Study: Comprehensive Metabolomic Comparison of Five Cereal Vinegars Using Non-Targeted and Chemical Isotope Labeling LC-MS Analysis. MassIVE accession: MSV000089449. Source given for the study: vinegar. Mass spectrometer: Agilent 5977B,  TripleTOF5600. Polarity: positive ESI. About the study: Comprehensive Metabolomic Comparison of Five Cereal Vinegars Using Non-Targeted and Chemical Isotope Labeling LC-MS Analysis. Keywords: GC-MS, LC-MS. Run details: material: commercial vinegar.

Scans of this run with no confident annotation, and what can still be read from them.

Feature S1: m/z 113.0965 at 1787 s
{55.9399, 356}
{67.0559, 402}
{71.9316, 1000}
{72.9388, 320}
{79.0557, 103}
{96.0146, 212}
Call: Reads as inorganic or metal-containing ion. (p = 0.80)

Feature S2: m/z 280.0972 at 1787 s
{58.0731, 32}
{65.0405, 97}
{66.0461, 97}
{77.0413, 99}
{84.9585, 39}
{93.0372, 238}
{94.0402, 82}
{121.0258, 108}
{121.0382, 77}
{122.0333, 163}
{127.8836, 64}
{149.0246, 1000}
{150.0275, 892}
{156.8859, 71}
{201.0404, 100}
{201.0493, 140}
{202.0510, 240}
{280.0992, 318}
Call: Tentative composition C18H16OP+. What was isolated is the M+1 isotope of that ion.

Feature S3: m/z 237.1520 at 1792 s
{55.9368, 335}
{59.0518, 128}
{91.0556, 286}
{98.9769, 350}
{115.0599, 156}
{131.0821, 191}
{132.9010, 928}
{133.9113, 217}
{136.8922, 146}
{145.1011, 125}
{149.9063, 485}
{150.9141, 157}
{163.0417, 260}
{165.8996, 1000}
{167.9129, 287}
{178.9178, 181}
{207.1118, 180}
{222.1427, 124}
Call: No confident match or formula.

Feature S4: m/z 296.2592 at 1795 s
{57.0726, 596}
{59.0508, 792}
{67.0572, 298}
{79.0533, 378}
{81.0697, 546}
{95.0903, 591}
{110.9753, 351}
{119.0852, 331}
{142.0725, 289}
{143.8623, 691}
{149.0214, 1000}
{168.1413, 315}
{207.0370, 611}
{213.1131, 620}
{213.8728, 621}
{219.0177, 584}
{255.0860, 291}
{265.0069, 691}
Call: Tentative composition C18H34NO2+. Some main peaks are unassigned, so the spectrum may be mixed.

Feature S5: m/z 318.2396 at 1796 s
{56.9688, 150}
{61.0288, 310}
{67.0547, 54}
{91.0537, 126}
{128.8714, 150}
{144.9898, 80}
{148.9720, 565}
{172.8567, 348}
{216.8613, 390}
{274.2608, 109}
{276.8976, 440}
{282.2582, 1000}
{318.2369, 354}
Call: Fragments with one fitting formula: 67.0547 C5H7+, 61.0288 C2H5O2+.

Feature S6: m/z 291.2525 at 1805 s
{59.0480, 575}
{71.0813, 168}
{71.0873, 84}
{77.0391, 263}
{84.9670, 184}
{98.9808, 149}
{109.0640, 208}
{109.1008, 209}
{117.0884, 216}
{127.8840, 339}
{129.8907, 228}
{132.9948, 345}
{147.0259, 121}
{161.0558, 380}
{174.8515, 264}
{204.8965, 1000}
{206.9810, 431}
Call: Fragments with one fitting formula: 77.0391 C6H5+.

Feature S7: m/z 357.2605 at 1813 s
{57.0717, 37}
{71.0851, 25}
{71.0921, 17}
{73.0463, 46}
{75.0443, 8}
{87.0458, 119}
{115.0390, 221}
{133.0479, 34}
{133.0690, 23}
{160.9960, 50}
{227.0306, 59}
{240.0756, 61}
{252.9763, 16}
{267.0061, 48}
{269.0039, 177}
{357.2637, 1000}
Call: Fragments with one fitting formula: 115.0390 C5H7O3+, 71.0851 C5H11+.

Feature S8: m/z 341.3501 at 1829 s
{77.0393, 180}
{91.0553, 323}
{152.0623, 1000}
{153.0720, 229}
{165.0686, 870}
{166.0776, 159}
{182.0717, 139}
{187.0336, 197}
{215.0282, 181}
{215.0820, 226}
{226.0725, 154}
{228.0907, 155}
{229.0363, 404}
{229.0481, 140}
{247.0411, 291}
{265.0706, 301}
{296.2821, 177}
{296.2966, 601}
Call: Fragments with one fitting formula: 91.0553 C7H7+, 77.0393 C6H5+. Often a marker: 91.0553 (benzyl or tropylium); isomers are possible.
